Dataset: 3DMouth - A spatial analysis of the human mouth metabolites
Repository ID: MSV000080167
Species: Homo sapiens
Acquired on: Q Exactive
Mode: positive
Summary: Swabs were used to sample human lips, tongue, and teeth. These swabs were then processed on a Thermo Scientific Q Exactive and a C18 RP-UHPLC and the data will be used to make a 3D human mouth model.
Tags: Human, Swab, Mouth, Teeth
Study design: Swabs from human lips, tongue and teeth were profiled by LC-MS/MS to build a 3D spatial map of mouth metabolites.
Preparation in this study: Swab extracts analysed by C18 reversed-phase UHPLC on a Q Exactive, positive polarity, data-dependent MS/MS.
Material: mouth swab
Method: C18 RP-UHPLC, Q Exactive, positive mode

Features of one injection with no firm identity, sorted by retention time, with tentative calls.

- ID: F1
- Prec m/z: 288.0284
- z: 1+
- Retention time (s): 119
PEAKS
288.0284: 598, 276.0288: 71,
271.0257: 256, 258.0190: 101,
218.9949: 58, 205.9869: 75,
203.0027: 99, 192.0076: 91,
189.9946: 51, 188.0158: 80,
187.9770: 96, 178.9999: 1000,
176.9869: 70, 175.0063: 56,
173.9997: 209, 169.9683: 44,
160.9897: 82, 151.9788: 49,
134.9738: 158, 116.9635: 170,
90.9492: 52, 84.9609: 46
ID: Likely iron adduct ion: FeC10H16O6+. Confidence 0.79.

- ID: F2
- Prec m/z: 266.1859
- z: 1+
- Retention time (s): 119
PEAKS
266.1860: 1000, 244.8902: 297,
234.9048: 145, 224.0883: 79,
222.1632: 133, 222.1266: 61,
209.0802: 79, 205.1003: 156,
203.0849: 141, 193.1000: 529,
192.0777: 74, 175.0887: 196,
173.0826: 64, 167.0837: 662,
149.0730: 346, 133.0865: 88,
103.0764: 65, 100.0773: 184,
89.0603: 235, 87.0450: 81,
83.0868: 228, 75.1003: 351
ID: Composition C14H24N3O2+; not identified further. This scan alone may not settle the call. Some main peaks are unassigned, so the spectrum may be mixed.

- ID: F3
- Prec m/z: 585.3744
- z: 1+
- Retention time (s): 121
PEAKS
585.3740: 788 (C30H53N2O9+ (precursor)), 485.3676: 21,
402.2158: 42, 385.2685: 95 (C20H37N2O5+),
332.7780: 13, 321.1406: 21,
303.8273: 12, 302.2006: 24,
285.1923: 25, 284.1852: 165 (C15H26NO4+),
203.1130: 16, 202.1072: 357 (C9H16NO4+),
184.1709: 29, 166.1614: 16,
145.0503: 37, 128.1082: 38,
124.1211: 16, 123.1168: 155 (C9H15+),
103.0962: 58, 102.0917: 1000 (C5H12NO+),
84.0813: 99 (C5H10N+), 81.0713: 51
ID: Tentative composition C30H53N2O9+. Confidence 0.69.
Possible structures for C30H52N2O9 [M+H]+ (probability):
CC1(C)CC(OC(=O)CCC(=O)OC2CC(C)(C)N(CCOC(=O)CCC(=O)O)C(C)(C)C2)CC(C)(C)N1CCO (in silico) (0.10)
none of these (0.90)

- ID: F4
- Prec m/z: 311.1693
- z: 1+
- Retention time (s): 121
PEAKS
283.1750: 94 (C12H27O7+), 249.1635: 69,
238.1302: 65, 237.1272: 226,
219.1158: 73, 193.0994: 45,
177.1128: 95 (C8H17O4+), 175.0886: 49,
167.0814: 563, 165.1043: 72,
149.0728: 89, 133.0860: 465,
123.0918: 385, 117.0563: 126,
103.0757: 293 (C5H11O2+), 103.0404: 144,
101.0601: 137 (C5H9O2+), 99.0454: 50,
90.0644: 53, 89.0602: 1000 (C4H9O2+),
87.0446: 131 (C4H7O2+), 83.0870: 79
ID: Tentative composition C13H27O8+. Confidence 0.69.

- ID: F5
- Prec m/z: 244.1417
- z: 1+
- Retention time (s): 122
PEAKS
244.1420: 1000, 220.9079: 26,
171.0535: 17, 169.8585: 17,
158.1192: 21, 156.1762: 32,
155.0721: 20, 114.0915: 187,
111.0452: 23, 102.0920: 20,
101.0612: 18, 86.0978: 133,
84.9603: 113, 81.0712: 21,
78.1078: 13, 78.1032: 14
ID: Composition C12H19N3NaO+; not identified further. This ion alone may not settle the call.

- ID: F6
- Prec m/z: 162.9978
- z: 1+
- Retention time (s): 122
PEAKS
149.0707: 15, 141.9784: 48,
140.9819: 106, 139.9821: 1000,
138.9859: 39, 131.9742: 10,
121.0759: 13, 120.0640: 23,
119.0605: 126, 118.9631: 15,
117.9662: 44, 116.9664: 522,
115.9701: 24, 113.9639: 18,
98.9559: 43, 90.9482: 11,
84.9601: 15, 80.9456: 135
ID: Likely inorganic or metal-containing ion. Confidence 0.80.

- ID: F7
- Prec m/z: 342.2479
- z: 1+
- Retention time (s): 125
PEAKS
342.2479: 405 (C15H36NO7+ (precursor)), 298.1991: 190,
297.1899: 1000 (C13H29O7+), 297.1591: 146,
255.1351: 81, 195.1227: 145 (C8H19O5+),
193.1001: 162, 191.0942: 73,
177.1121: 218 (C8H17O4+), 175.0599: 74 (C7H11O5+),
167.1181: 86, 149.0728: 120,
147.1015: 337 (C7H15O3+), 147.0651: 75 (C6H11O4+),
136.0758: 206, 133.0859: 759,
117.0548: 162 (C5H9O3+), 103.0757: 884 (C5H11O2+),
103.0393: 469 (C4H7O3+), 89.0611: 837,
88.0398: 126, 87.0445: 186 (C4H7O2+)
ID: Tentative composition C15H36NO7+. This scan alone may not settle the call. Confidence 0.80.

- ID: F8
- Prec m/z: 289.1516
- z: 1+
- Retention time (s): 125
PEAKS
289.1519: 1000 (C14H22N2NaO3+ (precursor)), 271.0296: 6,
267.8867: 8, 237.9097: 9,
190.0692: 9, 189.0631: 127 (C8H10N2NaO2+),
179.0024: 19, 166.0986: 7,
149.0718: 7, 146.0771: 35,
145.0735: 356 (C7H10N2Na+), 142.0877: 6,
141.0904: 18 (C8H13O2+), 84.9608: 10
ID: Tentative composition C14H22N2NaO3+. Confidence 0.69.

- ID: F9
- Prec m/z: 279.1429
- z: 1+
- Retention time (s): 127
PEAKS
262.1364: 57, 261.1328: 376 (C12H21O6+),
219.0764: 37, 218.1101: 52,
217.1067: 333 (C10H17O5+), 199.0965: 32,
174.0840: 113, 173.0807: 1000 (C8H13O4+),
156.0734: 79, 155.0701: 703,
149.0234: 40, 129.0546: 114 (C6H9O3+),
127.0754: 34, 111.0442: 280 (C6H7O2+),
107.0709: 21, 101.0600: 81 (C5H9O2+),
89.0602: 57 (C4H9O2+), 89.0237: 20,
88.0761: 63, 87.0445: 21,
85.0652: 23, 83.0496: 78 (C5H7O+)
ID: [M+H]+ of C12H22O7; a weak lead is O=C(CCCCC(=O)OCCOCCO)OCCO or something close to it. Likely class: Fatty Acyls. Confidence 0.52.
Possible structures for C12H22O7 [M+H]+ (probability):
O=C(CCCCC(=O)OCCOCCO)OCCO (0.27)
6-[2-[2-(2-hydroxyethoxy)ethoxy]ethoxy]-6-oxohexanoic acid, O=C(O)CCCCC(=O)OCCOCCOCCO (0.03)
none of these (0.70)

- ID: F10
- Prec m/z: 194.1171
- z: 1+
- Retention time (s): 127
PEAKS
194.1173: 1000 (C11H16NO2+ (precursor)), 190.9651: 30,
188.9247: 45, 175.0892: 40,
172.9792: 16, 172.9524: 58,
170.9729: 61, 153.0502: 36,
149.9632: 22, 149.0728: 30,
149.0615: 13, 142.9800: 32,
141.9717: 24, 138.0677: 24,
136.0474: 42, 135.0440: 476 (C8H7O2+),
133.0877: 38, 117.9986: 12,
113.9646: 16, 109.9602: 47,
107.0505: 23, 89.0602: 87
ID: Composition C11H16NO2+; not identified further. This scan alone may not settle the call. Confidence 0.97.

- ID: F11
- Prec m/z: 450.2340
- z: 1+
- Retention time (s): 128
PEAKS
446.3330: 23, 434.2097: 260,
433.2065: 1000 (C20H33O10+), 409.0456: 24,
390.1893: 32, 389.1796: 145 (C18H29O9+),
389.1425: 27, 291.0020: 28,
217.1071: 204 (C10H17O5+), 199.0978: 21,
174.0864: 32, 173.0809: 180 (C8H13O4+),
156.0756: 102, 155.0701: 973,
147.1944: 21, 129.0565: 24,
127.0763: 35, 111.0456: 125,
83.0504: 25
ID: [M+NH4]+ of C20H32O10, probably 1,4,7,14,17,20-hexaoxacyclohexacosane-8,13,21,26-tetrone, O=C1CCCCC(=O)OCCOCCOC(=O)CCCCC(=O)OCCOCCO1. Likely class: Carboxylic acids and derivatives. Confidence 0.74.
Possible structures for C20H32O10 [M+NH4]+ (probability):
1,4,7,14,17,20-hexaoxacyclohexacosane-8,13,21,26-tetrone, O=C1CCCCC(=O)OCCOCCOC(=O)CCCCC(=O)OCCOCCO1 (0.74)
none of these (0.26)

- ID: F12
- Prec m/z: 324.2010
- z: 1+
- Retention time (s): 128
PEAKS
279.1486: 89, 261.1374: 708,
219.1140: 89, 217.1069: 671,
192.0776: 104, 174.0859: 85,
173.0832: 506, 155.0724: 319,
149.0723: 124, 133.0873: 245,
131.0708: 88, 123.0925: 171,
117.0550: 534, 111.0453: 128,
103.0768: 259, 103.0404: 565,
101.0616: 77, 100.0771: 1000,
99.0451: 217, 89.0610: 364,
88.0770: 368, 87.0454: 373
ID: Composition C14H30NO7+; not identified further. This scan alone may not settle the call.

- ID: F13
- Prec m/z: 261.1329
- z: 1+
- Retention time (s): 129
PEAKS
261.1328: 266 (C12H21O6+ (precursor)), 245.0743: 13,
244.0713: 77, 217.1068: 64 (C10H17O5+),
174.0840: 25, 173.0807: 241 (C8H13O4+),
156.0734: 105, 155.0701: 1000,
137.0596: 24, 129.0546: 67 (C6H9O3+),
127.0754: 84 (C7H11O2+), 113.0599: 39,
112.0477: 11, 111.0442: 148 (C6H7O2+),
101.0601: 23, 99.0443: 12,
89.0601: 47 (C4H9O2+), 89.0238: 16,
85.0652: 11, 83.0861: 10,
83.0496: 92 (C5H7O+)
ID: Tentative composition C12H21O6+. Confidence 0.60.
Possible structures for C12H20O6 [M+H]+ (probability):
1,4,7,10-tetraoxacyclohexadecane-11,16-dione, O=C1CCCCC(=O)OCCOCCOCCO1 (0.48)
none of these (0.52)

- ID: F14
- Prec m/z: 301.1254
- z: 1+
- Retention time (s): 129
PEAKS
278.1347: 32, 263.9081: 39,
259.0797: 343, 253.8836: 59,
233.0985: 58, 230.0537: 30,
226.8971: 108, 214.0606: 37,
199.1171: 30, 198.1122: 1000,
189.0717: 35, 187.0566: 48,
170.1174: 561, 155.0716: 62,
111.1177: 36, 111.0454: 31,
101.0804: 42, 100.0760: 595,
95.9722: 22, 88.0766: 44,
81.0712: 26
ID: Composition C12H22NaO7+; not identified further. This ion alone may not settle the call. Some main peaks are unassigned, so the spectrum may be mixed.

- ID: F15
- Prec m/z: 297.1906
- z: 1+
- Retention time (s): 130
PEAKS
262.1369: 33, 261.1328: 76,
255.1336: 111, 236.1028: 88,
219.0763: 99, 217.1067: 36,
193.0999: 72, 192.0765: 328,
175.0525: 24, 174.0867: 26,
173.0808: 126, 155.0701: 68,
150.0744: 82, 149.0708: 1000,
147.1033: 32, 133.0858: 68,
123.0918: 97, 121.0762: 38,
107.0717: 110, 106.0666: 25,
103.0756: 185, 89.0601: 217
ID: Composition C13H29O7+; not identified further. This scan alone may not settle the call. Some main peaks are unassigned, so the spectrum may be mixed.

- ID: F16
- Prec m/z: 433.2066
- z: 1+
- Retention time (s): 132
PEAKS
433.2067: 372 (C20H33O10+ (precursor)), 416.2570: 60,
415.2527: 128, 389.1801: 80 (C18H29O9+),
221.1381: 22, 217.1068: 134 (C10H17O5+),
178.1154: 27, 177.1119: 148 (C8H17O4+),
174.0837: 22, 173.0806: 206 (C8H13O4+),
156.0734: 97, 155.0701: 1000,
134.0893: 61, 133.0858: 472,
129.0545: 43 (C6H9O3+), 127.0753: 42 (C7H11O2+),
111.0442: 131 (C6H7O2+), 107.0708: 21,
90.0634: 55, 89.0601: 711 (C4H9O2+),
87.0446: 46 (C4H7O2+), 83.0496: 58 (C5H7O+)
ID: [M+H]+ of C20H32O10; a weak lead is 1,4,7,14,17,20-hexaoxacyclohexacosane-8,13,21,26-tetrone, O=C1CCCCC(=O)OCCOCCOC(=O)CCCCC(=O)OCCOCCO1 or something close to it. Confidence 0.50.
Possible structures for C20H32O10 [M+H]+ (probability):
1,4,7,14,17,20-hexaoxacyclohexacosane-8,13,21,26-tetrone, O=C1CCCCC(=O)OCCOCCOC(=O)CCCCC(=O)OCCOCCO1 (0.33)
none of these (0.67)

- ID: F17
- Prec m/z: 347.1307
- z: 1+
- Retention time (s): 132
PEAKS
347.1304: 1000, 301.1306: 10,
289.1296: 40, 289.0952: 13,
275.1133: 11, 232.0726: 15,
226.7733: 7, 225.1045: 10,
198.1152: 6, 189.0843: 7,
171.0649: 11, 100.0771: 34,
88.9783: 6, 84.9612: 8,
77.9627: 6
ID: Tentative composition C13H24NaO9+. This ion alone may not settle the call.

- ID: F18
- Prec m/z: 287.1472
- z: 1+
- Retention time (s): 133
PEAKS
287.1471: 1000 (C13H20N4NaO2+ (precursor)), 271.0851: 7,
270.1263: 20, 265.9043: 9,
263.9087: 21, 237.9111: 17,
215.0828: 13, 215.0646: 51,
214.0584: 388 (C9H9N3NaO2+), 211.1273: 6,
208.8846: 6, 189.0661: 21 (C10H9N2O2+),
145.0737: 46 (C7H10N2Na+), 123.0929: 10,
100.0766: 6, 90.9777: 16,
84.9607: 7
ID: Tentative composition C13H20N4NaO2+. This ion alone may not settle the call. Confidence 0.77.

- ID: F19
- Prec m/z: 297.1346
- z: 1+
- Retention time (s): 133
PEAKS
297.1327: 87 (C16H17N4O2+ (precursor)), 262.1366: 46,
261.1332: 116, 255.1335: 72,
236.1026: 81, 219.0762: 87,
193.0969: 52 (C10H13N2O2+), 192.0766: 235 (C9H10N3O2+),
174.0844: 38, 173.0807: 182,
155.0699: 75, 150.0748: 77,
149.0708: 1000 (C8H9N2O+), 147.1019: 40,
134.0473: 31, 133.0859: 92,
123.0918: 140 (C7H11N2+), 107.0704: 80,
106.0654: 35, 103.0757: 265 (C5H11O2+),
89.0601: 258, 87.0445: 32
ID: Tentative composition C16H17N4O2+. This ion alone may not settle the call. Confidence 0.72.

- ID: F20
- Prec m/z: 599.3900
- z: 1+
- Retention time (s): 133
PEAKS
599.3898: 1000 (C31H55N2O9+ (precursor)), 500.3093: 42,
499.3077: 43 (C30H43O6+), 385.2752: 49,
336.1474: 75, 302.2002: 53,
299.2081: 74, 298.2009: 399 (C16H28NO4+),
287.1510: 79 (C14H23O6+), 285.1855: 51 (C19H25O2+),
245.1531: 49 (C16H21O2+), 227.1421: 42,
217.1286: 64, 216.1229: 789 (C10H18NO4+),
202.1089: 93 (C9H16NO4+), 185.1762: 52,
184.1696: 784 (C11H22NO+), 166.1602: 48 (C11H20N+),
159.0674: 162 (C10H9NO+•), 123.1184: 255,
84.0813: 330 (C5H10N+), 81.0710: 50 (C6H9+)
ID: Tentative composition C31H55N2O9+. Confidence 0.67.

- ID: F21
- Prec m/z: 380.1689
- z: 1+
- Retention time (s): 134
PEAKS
380.1696: 1000 (C18H23N5NaO3+ (precursor)), 363.1463: 20,
362.1272: 6, 335.1410: 8,
215.0835: 6, 215.0640: 14,
214.0587: 59 (C9H9N3NaO2+), 189.1022: 27 (C11H13N2O+),
188.0821: 20 (C10H10N3O+)
ID: Likely formula C18H23N5O3 ([M+Na]+, ion C18H23N5NaO3+). This ion alone may not settle the call. Confidence 0.78.

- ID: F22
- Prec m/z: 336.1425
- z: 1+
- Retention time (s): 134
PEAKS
336.1427: 1000 (C16H19N5NaO2+ (precursor)), 319.1159: 39 (C16H16N4NaO2+),
215.0645: 15, 214.0587: 119 (C9H9N3NaO2+),
188.0824: 15 (C10H10N3O+), 145.0756: 15 (C9H9N2+),
103.0768: 15
ID: Tentative composition C16H19N5NaO2+. This ion alone may not settle the call. Confidence 0.73.
